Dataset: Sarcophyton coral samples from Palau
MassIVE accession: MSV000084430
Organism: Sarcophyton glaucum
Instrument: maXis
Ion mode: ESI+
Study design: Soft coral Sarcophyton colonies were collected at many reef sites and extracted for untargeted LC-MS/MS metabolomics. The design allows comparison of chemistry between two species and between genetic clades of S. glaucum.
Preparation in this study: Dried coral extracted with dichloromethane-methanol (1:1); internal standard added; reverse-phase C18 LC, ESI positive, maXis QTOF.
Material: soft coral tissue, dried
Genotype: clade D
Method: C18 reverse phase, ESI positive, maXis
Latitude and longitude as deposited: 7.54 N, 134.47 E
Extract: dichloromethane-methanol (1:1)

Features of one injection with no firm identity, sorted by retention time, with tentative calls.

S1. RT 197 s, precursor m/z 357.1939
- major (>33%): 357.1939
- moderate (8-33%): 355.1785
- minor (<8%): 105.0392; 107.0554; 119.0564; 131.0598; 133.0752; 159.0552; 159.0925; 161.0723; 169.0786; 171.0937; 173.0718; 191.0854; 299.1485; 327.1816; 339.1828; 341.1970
Mass differences fit H2O to 339.1828, CH2O to 327.1816. Ranked ion formulas (unconfirmed): C17H30N2O4P+ (score 0.60, explains 42%). Top candidate: [M+H]+ of C17H29N2O4P. If C17H30N2O4P+: peaks explained: 339.1828 C17H28N2O3P+, 191.0854 C15H11+, 159.0552 C9H7N2O+.

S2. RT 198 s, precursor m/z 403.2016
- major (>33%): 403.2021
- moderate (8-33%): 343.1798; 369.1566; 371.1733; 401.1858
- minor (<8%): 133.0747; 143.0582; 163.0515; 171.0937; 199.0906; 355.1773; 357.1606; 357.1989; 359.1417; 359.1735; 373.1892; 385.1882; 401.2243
Mass differences fit CH2O to 373.1892, C2H4O2 to 343.1798.

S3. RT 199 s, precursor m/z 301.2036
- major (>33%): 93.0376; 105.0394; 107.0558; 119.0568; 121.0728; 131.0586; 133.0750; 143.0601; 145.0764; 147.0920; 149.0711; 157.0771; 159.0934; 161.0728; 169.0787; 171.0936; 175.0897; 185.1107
No annotation.

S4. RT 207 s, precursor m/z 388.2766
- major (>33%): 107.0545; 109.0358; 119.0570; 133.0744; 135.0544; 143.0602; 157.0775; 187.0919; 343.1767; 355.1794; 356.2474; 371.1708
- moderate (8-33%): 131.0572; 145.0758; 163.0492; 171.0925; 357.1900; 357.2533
Unknown.

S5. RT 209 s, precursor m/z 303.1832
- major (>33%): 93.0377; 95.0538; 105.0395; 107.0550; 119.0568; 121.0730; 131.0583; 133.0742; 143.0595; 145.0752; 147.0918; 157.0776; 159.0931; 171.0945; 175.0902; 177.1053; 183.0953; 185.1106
No confident match or formula.

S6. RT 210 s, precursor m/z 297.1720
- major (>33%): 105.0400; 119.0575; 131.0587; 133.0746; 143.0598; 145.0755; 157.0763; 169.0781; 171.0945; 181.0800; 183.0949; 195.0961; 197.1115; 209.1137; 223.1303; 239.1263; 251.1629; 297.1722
No annotation.

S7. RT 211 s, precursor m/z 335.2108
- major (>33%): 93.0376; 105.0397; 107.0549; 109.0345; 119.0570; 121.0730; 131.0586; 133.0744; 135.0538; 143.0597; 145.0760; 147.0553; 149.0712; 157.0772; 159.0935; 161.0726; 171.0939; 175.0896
No confident match or formula.

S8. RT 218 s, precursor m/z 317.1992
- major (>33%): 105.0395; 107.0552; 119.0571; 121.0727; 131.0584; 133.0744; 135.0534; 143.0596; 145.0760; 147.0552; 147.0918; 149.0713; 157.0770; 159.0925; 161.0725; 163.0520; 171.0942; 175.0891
Not annotated.

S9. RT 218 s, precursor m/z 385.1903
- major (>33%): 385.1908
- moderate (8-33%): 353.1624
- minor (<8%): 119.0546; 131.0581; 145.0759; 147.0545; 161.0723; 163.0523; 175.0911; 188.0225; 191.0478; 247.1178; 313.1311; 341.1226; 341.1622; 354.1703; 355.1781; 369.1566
Mass differences fit CH2O to 355.1781, CH4O to 353.1624.

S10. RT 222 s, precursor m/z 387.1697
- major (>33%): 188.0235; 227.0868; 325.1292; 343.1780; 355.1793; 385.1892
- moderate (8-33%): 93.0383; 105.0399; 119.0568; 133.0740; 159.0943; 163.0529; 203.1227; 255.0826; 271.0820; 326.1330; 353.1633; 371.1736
Mass differences fit CO2 to 343.1780.

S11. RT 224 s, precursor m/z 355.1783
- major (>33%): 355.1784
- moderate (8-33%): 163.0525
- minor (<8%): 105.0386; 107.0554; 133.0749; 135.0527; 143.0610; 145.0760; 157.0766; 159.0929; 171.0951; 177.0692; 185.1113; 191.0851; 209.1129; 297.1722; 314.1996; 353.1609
Unknown.

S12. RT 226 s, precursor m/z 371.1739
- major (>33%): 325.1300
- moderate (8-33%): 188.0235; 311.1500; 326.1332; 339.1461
Mass differences fit CH4O to 339.1461. Ranked ion formulas (unconfirmed): C17H28N2O5P+ (score 0.16, explains 63%).

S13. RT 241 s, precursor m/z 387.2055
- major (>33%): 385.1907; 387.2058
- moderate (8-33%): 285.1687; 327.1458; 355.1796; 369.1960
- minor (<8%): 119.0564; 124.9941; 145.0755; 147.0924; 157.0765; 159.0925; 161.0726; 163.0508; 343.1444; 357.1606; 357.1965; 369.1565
Mass differences fit CH4O to 355.1796.

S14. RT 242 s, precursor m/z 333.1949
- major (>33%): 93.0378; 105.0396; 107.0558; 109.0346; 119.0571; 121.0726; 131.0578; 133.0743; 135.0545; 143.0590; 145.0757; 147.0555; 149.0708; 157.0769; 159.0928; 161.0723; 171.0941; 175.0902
Not annotated.

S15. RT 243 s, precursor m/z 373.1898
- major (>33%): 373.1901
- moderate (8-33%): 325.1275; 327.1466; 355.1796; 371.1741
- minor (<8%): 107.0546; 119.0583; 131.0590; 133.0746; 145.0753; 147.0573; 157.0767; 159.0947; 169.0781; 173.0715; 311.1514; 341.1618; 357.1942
Mass differences fit H2O to 355.1796, CH4O to 341.1618, C2H6O to 327.1466. Ranked ion formulas (unconfirmed): C18H30ClN2O4+ (score 0.12, explains 60%).

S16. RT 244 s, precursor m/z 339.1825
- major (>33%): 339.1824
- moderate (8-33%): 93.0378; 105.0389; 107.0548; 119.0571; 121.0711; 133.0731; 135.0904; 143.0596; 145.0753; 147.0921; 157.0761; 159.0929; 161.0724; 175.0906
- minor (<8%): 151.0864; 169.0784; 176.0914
Tentative composition C19H23N4O2+. A better scan would help confirm this.

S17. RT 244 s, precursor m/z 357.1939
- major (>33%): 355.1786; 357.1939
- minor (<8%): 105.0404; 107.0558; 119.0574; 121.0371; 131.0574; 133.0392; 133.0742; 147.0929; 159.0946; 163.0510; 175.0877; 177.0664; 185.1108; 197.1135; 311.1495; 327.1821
Mass differences fit CH2O to 327.1821. Ranked ion formulas (unconfirmed): C17H30N2O4P+ (score 0.39, explains 55%).

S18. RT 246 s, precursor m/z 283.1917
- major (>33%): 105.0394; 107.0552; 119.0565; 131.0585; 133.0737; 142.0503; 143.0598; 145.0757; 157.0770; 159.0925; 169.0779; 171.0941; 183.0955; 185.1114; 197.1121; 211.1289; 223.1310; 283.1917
No annotation.

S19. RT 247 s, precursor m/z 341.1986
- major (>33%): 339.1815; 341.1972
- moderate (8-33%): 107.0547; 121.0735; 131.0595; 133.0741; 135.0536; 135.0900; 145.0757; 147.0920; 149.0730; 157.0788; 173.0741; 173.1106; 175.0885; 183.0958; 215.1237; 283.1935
No confident match or formula.

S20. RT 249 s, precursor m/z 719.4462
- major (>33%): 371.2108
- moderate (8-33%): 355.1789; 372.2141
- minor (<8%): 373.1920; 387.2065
Ranked ion formulas (unconfirmed): C37H64N2NaO10+ (score 0.32, explains 100%).

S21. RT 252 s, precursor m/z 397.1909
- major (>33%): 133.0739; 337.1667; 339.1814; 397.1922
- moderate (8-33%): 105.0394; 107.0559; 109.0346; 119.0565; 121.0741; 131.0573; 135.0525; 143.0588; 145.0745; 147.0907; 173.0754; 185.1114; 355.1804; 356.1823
Mass differences fit C2H2O to 355.1804.

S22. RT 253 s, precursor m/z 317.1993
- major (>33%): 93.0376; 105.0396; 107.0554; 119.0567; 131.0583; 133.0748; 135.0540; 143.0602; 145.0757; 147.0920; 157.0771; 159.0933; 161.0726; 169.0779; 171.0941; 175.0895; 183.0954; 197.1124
Unassigned.

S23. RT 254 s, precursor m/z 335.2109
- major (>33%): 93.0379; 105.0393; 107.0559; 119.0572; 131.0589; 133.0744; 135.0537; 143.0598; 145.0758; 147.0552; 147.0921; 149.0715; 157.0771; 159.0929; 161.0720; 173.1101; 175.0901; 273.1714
Not annotated.

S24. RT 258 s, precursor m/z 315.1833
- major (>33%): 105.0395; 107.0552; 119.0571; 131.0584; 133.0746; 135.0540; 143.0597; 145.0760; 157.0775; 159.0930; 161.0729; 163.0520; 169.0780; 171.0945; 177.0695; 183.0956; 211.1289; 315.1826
Not annotated.

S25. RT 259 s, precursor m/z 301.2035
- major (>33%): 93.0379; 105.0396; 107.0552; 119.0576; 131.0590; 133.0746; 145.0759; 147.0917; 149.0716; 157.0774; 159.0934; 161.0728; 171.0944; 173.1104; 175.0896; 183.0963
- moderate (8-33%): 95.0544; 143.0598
Not annotated.
